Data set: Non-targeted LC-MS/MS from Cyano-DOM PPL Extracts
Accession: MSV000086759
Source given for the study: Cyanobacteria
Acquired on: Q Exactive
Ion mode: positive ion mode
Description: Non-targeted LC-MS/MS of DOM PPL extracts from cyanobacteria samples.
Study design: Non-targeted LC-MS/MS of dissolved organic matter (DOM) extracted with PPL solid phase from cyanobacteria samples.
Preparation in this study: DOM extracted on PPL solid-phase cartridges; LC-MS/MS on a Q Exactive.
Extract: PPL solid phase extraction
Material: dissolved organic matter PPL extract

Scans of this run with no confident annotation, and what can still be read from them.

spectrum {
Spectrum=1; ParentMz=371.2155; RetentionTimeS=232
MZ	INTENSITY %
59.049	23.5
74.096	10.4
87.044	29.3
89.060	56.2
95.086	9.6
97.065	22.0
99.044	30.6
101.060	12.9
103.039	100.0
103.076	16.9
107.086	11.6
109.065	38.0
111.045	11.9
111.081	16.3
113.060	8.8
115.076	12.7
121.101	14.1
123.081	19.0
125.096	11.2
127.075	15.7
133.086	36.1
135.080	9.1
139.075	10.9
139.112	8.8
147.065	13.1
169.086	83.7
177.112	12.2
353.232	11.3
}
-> Small ions: 139.112 C9H15O+, 125.096 C8H13O+, 123.081 C8H11O+, 121.101 C9H13+, 115.076 C6H11O2+, 111.081 C7H11O+, 111.045 C6H7O2+, 109.065 C7H9O+, 107.086 C8H11+, 103.076 C5H11O2+, 103.039 C4H7O3+, 101.060 C5H9O2+, 99.044 C5H7O2+, 97.065 C6H9O+, 95.086 C7H11+, 89.060 C4H9O2+, 87.044 C4H7O2+, 74.096 C4H12N+, 59.049 C3H7O+. Often a marker: 89.060 (polyethylene glycol unit); isomers are possible.

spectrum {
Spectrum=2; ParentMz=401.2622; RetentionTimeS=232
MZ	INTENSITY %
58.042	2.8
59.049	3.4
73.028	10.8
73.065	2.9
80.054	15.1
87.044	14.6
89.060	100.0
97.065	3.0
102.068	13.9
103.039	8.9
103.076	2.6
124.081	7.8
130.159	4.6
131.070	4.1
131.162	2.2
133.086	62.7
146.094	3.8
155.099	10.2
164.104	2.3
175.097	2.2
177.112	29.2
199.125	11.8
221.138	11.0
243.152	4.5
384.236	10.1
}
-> Losses from the precursor: NH3 to 384.236. Small ions: 103.039 C4H7O3+, 89.060 C4H9O2+, 87.044 C4H7O2+, 73.028 C3H5O2+. Often a marker: 89.060 (polyethylene glycol unit); isomers are possible.

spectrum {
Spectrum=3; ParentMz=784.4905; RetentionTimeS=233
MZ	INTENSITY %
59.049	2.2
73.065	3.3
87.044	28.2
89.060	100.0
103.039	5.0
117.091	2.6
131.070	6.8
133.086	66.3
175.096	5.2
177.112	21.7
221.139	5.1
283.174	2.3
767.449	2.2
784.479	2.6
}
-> Likely HO-PEG17-OH, OCCOCCOCCOCCOCCOCCOCCOCCOCCOCCOCCOCCOCCOCCOCCOCCOCCO (C34H70O18, [M+NH4]+). Class: Organooxygen compounds. Confidence 0.87.
Annotated peaks: 221.139 = C10H21O5+ (piece *CCOCCOCCOCCOCCO) | 177.112 = C8H17O4+ (piece *CCOCCOCCOCCO) | 175.096 = C8H15O4+ | 133.086 = C6H13O3+ (piece *CCOCCOCCO) | 131.070 = C6H11O3+ | 103.039 = C4H7O3+ | 89.060 = C4H9O2+ (piece *CCOCCO) | 87.044 = C4H7O2+
Candidates for C34H70O18 [M+NH4]+, with the chance of each: HO-PEG17-OH, OCCOCCOCCOCCOCCOCCOCCOCCOCCOCCOCCOCCOCCOCCOCCOCCOCCO: 0.87 | none of these: 0.13

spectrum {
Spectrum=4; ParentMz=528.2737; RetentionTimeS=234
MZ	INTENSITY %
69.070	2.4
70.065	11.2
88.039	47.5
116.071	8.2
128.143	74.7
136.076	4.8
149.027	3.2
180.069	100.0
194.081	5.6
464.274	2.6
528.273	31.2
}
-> Best ion formula, uncertain: C25H42N3O7S+. Confidence 0.89.
Annotated peaks: 528.273 = C25H42N3O7S+ precursor | 194.081 = C10H12NO3+ | 180.069 = C6H14NO3S+ | 136.076 = C8H10NO+ | 128.143 = C8H18N+ | 116.071 = C5H10NO2+ | 88.039 = C3H6NO2+ | 70.065 = C4H8N+

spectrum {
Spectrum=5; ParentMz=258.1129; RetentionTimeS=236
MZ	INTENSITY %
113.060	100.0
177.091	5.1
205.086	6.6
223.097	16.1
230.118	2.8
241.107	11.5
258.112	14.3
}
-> Best ion formula, uncertain: C15H16NO3+. This ion alone may not settle the call. Confidence 0.52.
Annotated peaks: 258.112 = C15H16NO3+ precursor | 205.086 = C12H13O3+ (loss of C3H3N) | 177.091 = C11H13O2+ (loss of C4H3NO) | 113.060 = C6H9O2+

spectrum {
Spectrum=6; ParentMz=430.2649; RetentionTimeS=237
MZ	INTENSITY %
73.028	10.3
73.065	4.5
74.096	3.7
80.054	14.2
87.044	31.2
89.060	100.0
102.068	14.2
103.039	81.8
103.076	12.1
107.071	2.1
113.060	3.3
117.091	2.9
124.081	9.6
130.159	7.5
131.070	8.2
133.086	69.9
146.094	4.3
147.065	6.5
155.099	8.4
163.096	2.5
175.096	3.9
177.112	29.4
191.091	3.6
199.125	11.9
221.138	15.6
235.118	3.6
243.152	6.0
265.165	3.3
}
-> Ion C18H40NO10+, likely [M+NH4]+ of C18H36O10; structure open. Confidence 0.86.
Annotated peaks: 221.138 = C10H21O5+ | 177.112 = C8H17O4+ | 147.065 = C6H11O4+ | 133.086 = C6H13O3+ | 131.070 = C6H11O3+ | 103.076 = C5H11O2+ | 103.039 = C4H7O3+ | 89.060 = C4H9O2+ | 87.044 = C4H7O2+ | 73.065 = C4H9O+ | 73.028 = C3H5O2+
Candidates for C18H36O10 [M+NH4]+, with the chance of each: CCOC(=O)COCCOCCOCCOCCOCCOCCOCCO: 0.06 | COC(=O)CCOCCOCCOCCOCCOCCOCCOCCO: 0.06 | none of these: 0.88

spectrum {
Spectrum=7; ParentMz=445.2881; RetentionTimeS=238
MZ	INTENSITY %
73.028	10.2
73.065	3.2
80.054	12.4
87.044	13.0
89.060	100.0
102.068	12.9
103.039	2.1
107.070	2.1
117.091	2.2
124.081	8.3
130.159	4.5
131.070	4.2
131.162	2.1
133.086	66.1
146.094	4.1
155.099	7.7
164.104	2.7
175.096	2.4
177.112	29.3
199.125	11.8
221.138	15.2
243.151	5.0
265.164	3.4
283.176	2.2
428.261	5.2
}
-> Small ions: 89.060 C4H9O2+, 87.044 C4H7O2+, 73.028 C3H5O2+. Often a marker: 89.060 (polyethylene glycol unit); isomers are possible.

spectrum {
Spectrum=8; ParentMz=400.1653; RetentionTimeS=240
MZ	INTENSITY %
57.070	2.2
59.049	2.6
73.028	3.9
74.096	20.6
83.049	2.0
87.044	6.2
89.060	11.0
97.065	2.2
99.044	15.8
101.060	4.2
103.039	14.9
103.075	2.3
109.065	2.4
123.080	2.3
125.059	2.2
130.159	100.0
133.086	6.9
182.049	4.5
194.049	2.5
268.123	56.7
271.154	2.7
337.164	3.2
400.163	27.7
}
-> Ion C16H26N5O5S+, likely [M+H]+ of C16H25N5O5S; structure open. Confidence 0.78.
Annotated peaks: 400.163 = C16H26N5O5S+ precursor | 268.123 = C11H18N5OS+ | 133.086 = C6H13O3+ | 130.159 = C8H20N+ | 103.039 = C4H7O3+ | 101.060 = C5H9O2+ | 99.044 = C5H7O2+ | 89.060 = C4H9O2+ | 87.044 = C4H7O2+ | 74.096 = C4H12N+
Candidates for C16H25N5O5S [M+H]+, with the chance of each: CSc1nc(NCCC(C)CO)c2ncn(C3OC(CO)C(O)C3O)c2n1: 0.17 | CSc1nc(NCCC(C)(C)O)c2ncn(C3OC(CO)C(O)C3O)c2n1 (in silico): 0.15 | none of these: 0.68

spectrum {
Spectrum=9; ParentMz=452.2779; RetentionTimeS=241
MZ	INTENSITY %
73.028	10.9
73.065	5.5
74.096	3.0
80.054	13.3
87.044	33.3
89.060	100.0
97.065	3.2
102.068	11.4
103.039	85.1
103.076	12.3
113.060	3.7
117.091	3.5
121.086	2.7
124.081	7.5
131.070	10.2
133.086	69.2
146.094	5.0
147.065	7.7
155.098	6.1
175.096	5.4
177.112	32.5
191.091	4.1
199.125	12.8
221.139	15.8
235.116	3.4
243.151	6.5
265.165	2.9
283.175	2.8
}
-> Ranked ion formulas (unconfirmed): C21H43NO7P+ (92% of fragment height). If C21H43NO7P+: peaks explained: 177.112 C8H17O4+, 175.096 C8H15O4+, 147.065 C6H11O4+, 133.086 C6H13O3+, 131.070 C6H11O3+, 103.076 C5H11O2+, 103.039 C4H7O3+, 89.060 C4H9O2+, 87.044 C4H7O2+, 73.065 C4H9O+, 73.028 C3H5O2+.

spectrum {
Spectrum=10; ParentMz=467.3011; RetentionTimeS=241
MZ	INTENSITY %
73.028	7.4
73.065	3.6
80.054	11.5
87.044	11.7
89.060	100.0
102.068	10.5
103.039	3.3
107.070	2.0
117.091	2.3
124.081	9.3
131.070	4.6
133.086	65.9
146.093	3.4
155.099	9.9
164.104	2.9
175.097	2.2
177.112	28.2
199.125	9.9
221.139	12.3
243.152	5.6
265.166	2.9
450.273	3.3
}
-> Small ions: 89.060 C4H9O2+, 87.044 C4H7O2+, 73.028 C3H5O2+. Often a marker: 89.060 (polyethylene glycol unit); isomers are possible.

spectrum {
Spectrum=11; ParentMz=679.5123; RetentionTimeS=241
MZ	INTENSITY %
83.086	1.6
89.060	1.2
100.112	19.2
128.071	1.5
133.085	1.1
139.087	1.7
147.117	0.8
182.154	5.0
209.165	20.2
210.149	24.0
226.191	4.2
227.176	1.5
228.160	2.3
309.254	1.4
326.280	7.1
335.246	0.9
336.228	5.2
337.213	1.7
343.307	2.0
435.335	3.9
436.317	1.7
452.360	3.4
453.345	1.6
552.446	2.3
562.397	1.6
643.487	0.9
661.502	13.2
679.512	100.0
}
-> Tentatively O=C1CCCCC(=O)NCCCCCCNC(=O)CCCCC(=O)NCCCCCCNC(=O)CCCCC(=O)NCCCCCCN1 or a related isomer (C36H66N6O6, [M+H]+). Class: Lactams. Confidence 0.51.
Annotated peaks: 679.512 = C36H67N6O6+ precursor | 661.502 = C36H65N6O5+ (loss of H2O) | 562.397 = C30H52N5O5+ | 552.446 = C30H58N5O4+ | 453.345 = C24H45N4O4+ | 452.360 = C24H46N5O3+ | 436.317 = C24H42N3O4+ | 343.307 = C18H39N4O2+ | 336.228 = C18H30N3O3+ | 326.280 = C18H36N3O2+ | 309.254 = C18H33N2O2+ | 228.160 = C12H22NO3+ | 227.176 = C12H23N2O2+ | 226.191 = C12H24N3O+ | 210.149 = C12H20NO2+ | 209.165 = C12H21N2O+ | 182.154 = C11H20NO+ | 139.087 = C7H11N2O+ | 128.071 = C6H10NO2+ | 100.112 = C6H14N+ | 83.086 = C6H11+
Candidates for C36H66N6O6 [M+H]+, with the chance of each: O=C1CCCCC(=O)NCCCCCCNC(=O)CCCCC(=O)NCCCCCCNC(=O)CCCCC(=O)NCCCCCCN1: 0.35 | none of these: 0.65

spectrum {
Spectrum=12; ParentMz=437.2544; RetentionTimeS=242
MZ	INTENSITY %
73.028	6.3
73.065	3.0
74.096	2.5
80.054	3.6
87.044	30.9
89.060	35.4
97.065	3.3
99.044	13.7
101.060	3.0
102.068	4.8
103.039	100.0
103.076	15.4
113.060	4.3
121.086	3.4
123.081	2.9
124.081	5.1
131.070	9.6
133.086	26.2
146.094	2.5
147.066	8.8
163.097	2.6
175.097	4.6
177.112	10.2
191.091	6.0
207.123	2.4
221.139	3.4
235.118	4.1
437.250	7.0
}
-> Ranked ion formulas (unconfirmed): C24H37O7+ (94% of fragment height). Top candidate: [M+H]+ of C24H36O7. If C24H37O7+: fragment formulas: 235.118 C10H19O6+, 191.091 C8H15O5+, 175.097 C8H15O4+, 147.066 C6H11O4+, 131.070 C6H11O3+, 113.060 C6H9O2+, 103.076 C5H11O2+, 103.039 C4H7O3+, 99.044 C5H7O2+, 87.044 C4H7O2+, 73.028 C3H5O2+.

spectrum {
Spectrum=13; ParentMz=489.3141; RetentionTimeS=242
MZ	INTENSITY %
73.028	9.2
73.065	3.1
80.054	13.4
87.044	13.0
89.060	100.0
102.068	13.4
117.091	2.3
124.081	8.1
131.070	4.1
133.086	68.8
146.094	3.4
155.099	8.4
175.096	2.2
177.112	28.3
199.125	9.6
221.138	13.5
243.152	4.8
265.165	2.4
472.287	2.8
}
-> Small ions: 89.060 C4H9O2+, 87.044 C4H7O2+, 73.028 C3H5O2+. Often a marker: 89.060 (polyethylene glycol unit); isomers are possible.

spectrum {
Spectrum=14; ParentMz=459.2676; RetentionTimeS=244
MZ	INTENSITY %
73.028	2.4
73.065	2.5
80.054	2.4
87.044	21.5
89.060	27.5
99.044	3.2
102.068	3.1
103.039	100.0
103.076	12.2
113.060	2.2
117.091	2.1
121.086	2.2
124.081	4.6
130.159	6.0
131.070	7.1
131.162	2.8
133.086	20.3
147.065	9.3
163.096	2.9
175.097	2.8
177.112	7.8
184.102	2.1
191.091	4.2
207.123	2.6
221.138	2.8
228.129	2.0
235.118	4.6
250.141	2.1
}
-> Small ions: 130.159 C8H20N+, 103.076 C5H11O2+, 103.039 C4H7O3+, 89.060 C4H9O2+, 87.044 C4H7O2+. Often a marker: 89.060 (polyethylene glycol unit); isomers are possible.

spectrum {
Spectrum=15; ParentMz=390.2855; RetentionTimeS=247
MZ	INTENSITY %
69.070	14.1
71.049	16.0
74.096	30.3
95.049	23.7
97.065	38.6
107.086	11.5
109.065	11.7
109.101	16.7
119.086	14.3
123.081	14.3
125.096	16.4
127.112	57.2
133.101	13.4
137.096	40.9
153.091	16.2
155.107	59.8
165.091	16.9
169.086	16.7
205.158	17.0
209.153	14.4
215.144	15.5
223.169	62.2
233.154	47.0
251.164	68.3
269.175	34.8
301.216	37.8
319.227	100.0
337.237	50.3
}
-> Best ion formula, uncertain: C20H40NO6+. This scan alone may not settle the call. Confidence 0.75.
Annotated peaks: 337.237 = C20H33O4+ (loss of 2 H2O + NH3) | 319.227 = C20H31O3+ (loss of H9NO3) | 301.216 = C20H29O2+ (loss of H11NO4) | 209.153 = C13H21O2+ | 205.158 = C14H21O+ | 169.086 = C9H13O3+ | 165.091 = C10H13O2+ | 155.107 = C9H15O2+ | 153.091 = C9H13O2+ | 137.096 = C9H13O+ | 133.101 = C10H13+ | 127.112 = C8H15O+ | 125.096 = C8H13O+ | 123.081 = C8H11O+ | 119.086 = C9H11+ | 109.101 = C8H13+ | 109.065 = C7H9O+ | 107.086 = C8H11+ | 97.065 = C6H9O+ | 95.049 = C6H7O+ | 71.049 = C4H7O+ | 69.070 = C5H9+
